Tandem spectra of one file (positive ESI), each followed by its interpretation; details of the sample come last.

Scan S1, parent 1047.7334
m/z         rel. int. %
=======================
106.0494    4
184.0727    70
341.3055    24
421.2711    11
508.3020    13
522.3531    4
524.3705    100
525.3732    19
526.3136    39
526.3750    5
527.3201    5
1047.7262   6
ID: Tentative composition C52H109N2O14P2+. Much of the strong signal is not assigned to this ion. Observed at 436 s.

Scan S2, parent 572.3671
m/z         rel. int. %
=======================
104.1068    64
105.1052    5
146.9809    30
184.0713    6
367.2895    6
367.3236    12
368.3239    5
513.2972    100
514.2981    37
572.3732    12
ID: Composition C28H56NNaO7P+; not identified further. This scan alone may not settle the call. Observed at 448 s.

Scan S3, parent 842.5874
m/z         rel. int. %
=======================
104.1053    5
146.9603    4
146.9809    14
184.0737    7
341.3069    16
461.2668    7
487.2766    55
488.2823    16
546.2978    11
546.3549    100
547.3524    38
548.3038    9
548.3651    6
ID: Tentative composition C46H85NO10P+. This scan alone may not settle the call. Observed at 436 s.

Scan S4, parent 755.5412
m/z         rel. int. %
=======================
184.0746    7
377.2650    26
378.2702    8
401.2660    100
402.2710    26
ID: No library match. Ranked ion formulas (unconfirmed): C41H75N2O10+, score 0.10. Observed at 467 s.

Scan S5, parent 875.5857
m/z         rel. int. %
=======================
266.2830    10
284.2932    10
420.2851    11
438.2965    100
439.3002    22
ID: Tentative composition C42H89N2O12P2+. (p = 0.58). Observed at 408 s.
Peaks:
- 266.2830 C18H36N+
- 284.2932 C18H38NO+
- 420.2851 C21H43NO5P+
- 438.2965 C21H45NO6P+

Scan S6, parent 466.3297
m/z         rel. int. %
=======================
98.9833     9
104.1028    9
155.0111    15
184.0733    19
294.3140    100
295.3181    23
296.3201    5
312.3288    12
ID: Likely the lipid LPE O-18:1 (C23H48NO6P, [M+H]+). This scan alone may not settle the call. (p = 0.71). Observed at 440 s.
Peaks:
- 98.9833 H4O4P+
- 184.0733 C5H15NO4P+
- 294.3140 C20H40N+

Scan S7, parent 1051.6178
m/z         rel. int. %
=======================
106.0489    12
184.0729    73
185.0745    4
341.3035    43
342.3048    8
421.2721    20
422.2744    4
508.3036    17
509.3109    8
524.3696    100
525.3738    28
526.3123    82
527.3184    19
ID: Tentative composition C48H97N2O18P2+. Much of the strong signal is not assigned to this ion. Observed at 436 s.

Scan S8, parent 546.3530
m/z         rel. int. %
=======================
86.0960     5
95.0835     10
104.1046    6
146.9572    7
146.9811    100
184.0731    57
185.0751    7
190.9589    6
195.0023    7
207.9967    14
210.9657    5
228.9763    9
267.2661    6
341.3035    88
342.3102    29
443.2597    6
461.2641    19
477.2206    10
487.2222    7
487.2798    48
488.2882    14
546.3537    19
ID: Likely the lipid LPC 18:0 (C26H54NO7P, [M+Na]+). (p = 0.75). Observed at 435 s.
Peaks:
- 86.0960 C5H12N+
- 146.9811 C2H5NaO4P+
- 195.0023 C3H9NaO6P+
- 207.9967 C3H8NNaO6P+
- 267.2661 C18H35O+
- 341.3035 C21H41O3+
- 461.2641 C21H43NaO7P+
- 487.2798 C23H45NaO7P+
- 546.3537 C26H54NNaO7P+ precursor

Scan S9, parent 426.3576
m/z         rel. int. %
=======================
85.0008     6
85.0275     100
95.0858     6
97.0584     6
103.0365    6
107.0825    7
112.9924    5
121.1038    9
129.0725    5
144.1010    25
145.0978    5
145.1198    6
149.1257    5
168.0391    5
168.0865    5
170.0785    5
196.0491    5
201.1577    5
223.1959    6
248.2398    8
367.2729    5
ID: Composition C25H48NO4+; not identified further. This scan alone may not settle the call. (p = 0.98). Observed at 467 s.
Peaks:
- 85.0275 C4H5O2+
- 95.0858 C7H11+
- 144.1010 C7H14NO2+

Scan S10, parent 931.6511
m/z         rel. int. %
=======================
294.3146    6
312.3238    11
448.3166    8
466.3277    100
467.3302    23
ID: Tentative composition C46H97N2O12P2+. (p = 0.80). Observed at 447 s.
Peaks:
- 294.3146 C20H40N+
- 312.3238 C20H42NO+
- 448.3166 C23H47NO5P+
- 466.3277 C23H49NO6P+

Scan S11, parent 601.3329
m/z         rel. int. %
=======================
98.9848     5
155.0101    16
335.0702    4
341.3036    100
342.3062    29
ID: Likely the lipid LPI 18:0 (C27H53O12P, [M+H]+). (p = 0.78). Observed at 423 s.
Peaks:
- 98.9848 H4O4P+
- 155.0101 C3H8O5P+
- 341.3036 C21H41O3+

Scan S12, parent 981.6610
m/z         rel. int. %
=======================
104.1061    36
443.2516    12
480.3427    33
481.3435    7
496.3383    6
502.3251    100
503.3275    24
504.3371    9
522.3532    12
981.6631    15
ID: A weak lead: LPC O-16:1, C24H50NO6P, [2M+Na]+. This ion alone may not settle the call. (p = 0.65). Observed at 414 s.
Peaks:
- 104.1061 C5H14NO+
- 502.3251 C24H50NNaO6P+
- 981.6631 C48H100N2NaO12P2+ precursor

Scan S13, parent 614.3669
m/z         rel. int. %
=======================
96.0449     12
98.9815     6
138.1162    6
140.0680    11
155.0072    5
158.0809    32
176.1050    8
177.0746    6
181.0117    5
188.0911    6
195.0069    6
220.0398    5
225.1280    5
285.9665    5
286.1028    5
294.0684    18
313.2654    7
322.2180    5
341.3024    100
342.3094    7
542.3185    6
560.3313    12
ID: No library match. No confident formula. Small ions: 158.0809 C7H12NO3+, 96.0449 C5H6NO+. Observed at 428 s.

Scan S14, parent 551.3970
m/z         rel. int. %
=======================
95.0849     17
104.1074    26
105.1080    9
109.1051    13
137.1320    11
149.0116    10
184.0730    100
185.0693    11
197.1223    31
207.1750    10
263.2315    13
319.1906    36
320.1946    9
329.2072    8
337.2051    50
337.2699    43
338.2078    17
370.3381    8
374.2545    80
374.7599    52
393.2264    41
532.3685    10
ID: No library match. No confident formula. Small ions: 137.1320 C10H17+, 104.1074 C5H14NO+, 95.0849 C7H11+. Commonly read as 104.1074 (choline), though other structures fit. Observed at 469 s.

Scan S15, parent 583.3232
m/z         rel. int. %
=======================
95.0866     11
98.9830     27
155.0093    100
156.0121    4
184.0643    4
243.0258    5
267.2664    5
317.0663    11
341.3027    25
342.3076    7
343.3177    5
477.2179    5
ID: Likely the lipid LPI 18:0 (C27H53O12P, [M+H-H2O]+). (p = 0.74). Observed at 425 s.
Peaks:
- 98.9830 H4O4P+
- 155.0093 C3H8O5P+
- 243.0258 C6H12O8P+
- 267.2664 C18H35O+
- 341.3027 C21H41O3+

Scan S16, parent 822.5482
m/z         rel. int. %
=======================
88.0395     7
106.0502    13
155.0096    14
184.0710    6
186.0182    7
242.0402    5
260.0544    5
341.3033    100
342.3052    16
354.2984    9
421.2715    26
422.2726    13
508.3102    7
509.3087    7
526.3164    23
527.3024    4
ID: Tentative composition C42H81NO12P+. This scan alone may not settle the call. (p = 0.68). Observed at 438 s.
Peaks:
- 88.0395 C3H6NO2+
- 106.0502 C3H8NO3+
- 155.0096 C3H8O5P+
- 260.0544 C13H10NO5+
- 341.3033 C21H41O3+
- 354.2984 C21H40NO3+

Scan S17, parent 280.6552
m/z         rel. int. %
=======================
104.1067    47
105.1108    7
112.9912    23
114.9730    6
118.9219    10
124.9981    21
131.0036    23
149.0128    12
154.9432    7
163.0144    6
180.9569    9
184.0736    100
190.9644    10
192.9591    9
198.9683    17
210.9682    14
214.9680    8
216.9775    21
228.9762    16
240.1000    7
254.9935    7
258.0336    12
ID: Reads as inorganic or metal-containing ion. (p = 0.80). Observed at 410 s.

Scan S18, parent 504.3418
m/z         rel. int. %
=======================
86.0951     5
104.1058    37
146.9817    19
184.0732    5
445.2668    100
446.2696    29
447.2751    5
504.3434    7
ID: A weak lead: LPC O-16:0, C24H52NO6P, [M+Na]+. (p = 0.62). Observed at 411 s.
Peaks:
- 104.1058 C5H14NO+
- 146.9817 C2H5NaO4P+
- 445.2668 C21H43NaO6P+
- 504.3434 C24H52NNaO6P+ precursor

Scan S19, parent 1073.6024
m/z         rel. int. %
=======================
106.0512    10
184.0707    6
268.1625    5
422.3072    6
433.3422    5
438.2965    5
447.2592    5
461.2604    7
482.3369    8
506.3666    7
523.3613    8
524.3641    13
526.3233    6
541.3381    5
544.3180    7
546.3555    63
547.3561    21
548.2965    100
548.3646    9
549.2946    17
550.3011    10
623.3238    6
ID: Composition C48H96N2NaO18P2+; not identified further. This ion alone may not settle the call. Much of the strong signal is not assigned to this ion. Observed at 438 s.

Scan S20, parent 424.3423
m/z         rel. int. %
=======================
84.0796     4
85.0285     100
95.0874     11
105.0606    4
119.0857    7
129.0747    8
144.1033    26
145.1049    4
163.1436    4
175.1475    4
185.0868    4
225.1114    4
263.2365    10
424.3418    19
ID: Composition C25H46NO4+; not identified further. This scan alone may not settle the call. (p = 0.96). Observed at 433 s.
Peaks:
- 84.0796 C5H10N+
- 85.0285 C4H5O2+
- 119.0857 C9H11+
- 175.1475 C13H19+
- 225.1114 C12H17O4+
- 263.2365 C18H31O+
- 424.3418 C25H46NO4+ precursor

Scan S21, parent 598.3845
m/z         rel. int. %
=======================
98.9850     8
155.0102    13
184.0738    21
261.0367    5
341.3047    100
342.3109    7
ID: A weak lead: LPC 24:5, C32H56NO7P, [M+H]+. This scan alone may not settle the call. (p = 0.54). Observed at 428 s.
Peaks:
- 155.0102 C3H8O5P+
- 184.0738 C5H15NO4P+
- 341.3047 C21H41O3+

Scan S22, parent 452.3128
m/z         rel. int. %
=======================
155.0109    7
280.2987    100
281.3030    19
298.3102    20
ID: A weak lead: LPE O-17:1, C22H46NO6P, [M+H]+. (p = 0.63). Observed at 426 s.
Peaks:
- 155.0109 C3H8O5P+
- 280.2987 C19H38N+
- 298.3102 C19H40NO+

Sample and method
Species: Mus musculus
MS platform: maXis
Preparation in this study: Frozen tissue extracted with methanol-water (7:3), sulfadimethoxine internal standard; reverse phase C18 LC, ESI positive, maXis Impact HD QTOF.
Material: stomach
Extract: methanol-water (7:3)
Background: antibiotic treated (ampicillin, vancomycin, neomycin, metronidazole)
Treatment: gavage of Glycocholic acid
Method: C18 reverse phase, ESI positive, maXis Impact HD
Health: healthy
Title: Antibiotic Mice All Tissue
